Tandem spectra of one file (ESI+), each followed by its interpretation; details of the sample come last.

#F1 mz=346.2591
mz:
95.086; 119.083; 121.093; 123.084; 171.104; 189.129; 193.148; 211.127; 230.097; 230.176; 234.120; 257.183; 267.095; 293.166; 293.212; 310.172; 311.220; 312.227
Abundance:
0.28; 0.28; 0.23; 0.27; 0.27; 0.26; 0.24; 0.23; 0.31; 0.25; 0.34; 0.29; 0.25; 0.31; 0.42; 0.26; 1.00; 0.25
Composition C18H36NO5+; not identified further. A better scan would help confirm this. Some main peaks are unassigned, so the spectrum may be mixed. It comes off at 3.8 min.

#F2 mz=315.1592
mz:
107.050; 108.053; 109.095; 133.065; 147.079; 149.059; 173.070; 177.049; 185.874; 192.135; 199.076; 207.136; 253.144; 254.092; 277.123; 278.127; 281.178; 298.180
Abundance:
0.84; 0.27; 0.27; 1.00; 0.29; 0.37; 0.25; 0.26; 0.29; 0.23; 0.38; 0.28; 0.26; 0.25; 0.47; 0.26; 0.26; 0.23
Ion C19H23O4+, likely [M+H]+ of C19H22O4; structure open. Some main peaks are unassigned, so the spectrum may be mixed. It comes off at 3.7 min.

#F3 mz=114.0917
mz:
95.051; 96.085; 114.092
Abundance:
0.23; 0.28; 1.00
Composition C6H12NO+; not identified further. A better scan would help confirm this. It comes off at 3.8 min.

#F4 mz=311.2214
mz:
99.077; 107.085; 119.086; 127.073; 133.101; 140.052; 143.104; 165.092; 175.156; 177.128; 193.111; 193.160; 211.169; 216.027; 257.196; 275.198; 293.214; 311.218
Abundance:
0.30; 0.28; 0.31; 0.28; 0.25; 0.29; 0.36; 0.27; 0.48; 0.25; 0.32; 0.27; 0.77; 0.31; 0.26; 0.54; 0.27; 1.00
Precursor loses 2 H2O to 275.198. Small ions: 119.086 C9H11+. It comes off at 3.7 min.

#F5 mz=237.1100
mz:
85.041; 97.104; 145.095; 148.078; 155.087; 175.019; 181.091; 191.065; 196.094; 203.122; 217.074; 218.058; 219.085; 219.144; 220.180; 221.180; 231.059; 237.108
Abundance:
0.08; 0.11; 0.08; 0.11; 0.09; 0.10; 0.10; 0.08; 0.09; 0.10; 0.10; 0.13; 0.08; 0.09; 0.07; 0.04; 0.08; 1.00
Composition C11H18NaO4+; not identified further. Another ion of the same compound would help confirm this. It comes off at 3.8 min.

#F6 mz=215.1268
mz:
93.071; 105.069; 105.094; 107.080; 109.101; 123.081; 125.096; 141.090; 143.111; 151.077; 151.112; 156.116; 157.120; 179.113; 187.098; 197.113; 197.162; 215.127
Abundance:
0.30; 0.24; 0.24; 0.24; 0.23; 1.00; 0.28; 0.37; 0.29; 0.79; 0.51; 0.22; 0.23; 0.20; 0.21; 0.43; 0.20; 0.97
Tentative composition C11H19O4+. Confidence 0.86. It comes off at 3.8 min.
Annotated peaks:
  93.071 C7H9+
  105.069 C8H9+
  109.101 C8H13+
  123.081 C8H11O+
  125.096 C8H13O+
  141.090 C8H13O2+
  151.077 C9H11O2+
  151.112 C10H15O+
  187.098 C9H15O4+
  215.127 C11H19O4+ (precursor)

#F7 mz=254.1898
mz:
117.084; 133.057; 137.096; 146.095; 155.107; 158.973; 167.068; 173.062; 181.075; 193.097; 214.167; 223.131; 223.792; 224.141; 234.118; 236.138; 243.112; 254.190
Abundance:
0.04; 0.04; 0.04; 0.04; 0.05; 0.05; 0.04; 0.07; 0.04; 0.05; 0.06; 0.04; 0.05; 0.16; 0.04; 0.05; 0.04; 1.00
Tentative composition C18H24N+. A better scan would help confirm this. It comes off at 3.8 min.

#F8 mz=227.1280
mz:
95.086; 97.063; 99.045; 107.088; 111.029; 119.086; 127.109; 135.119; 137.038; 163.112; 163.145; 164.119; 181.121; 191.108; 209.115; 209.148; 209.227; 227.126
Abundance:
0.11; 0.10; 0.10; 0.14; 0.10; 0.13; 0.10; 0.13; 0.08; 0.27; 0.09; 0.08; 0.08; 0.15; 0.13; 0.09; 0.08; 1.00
Composition C12H19O4+; not identified further. It comes off at 3.7 min.

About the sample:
Source: Homo sapiens
MS platform: maXis
Material: skin swab, chest
Clinical group: healthy
Time: Week 8
Method: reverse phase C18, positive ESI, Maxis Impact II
Title: Lululemon clothes study
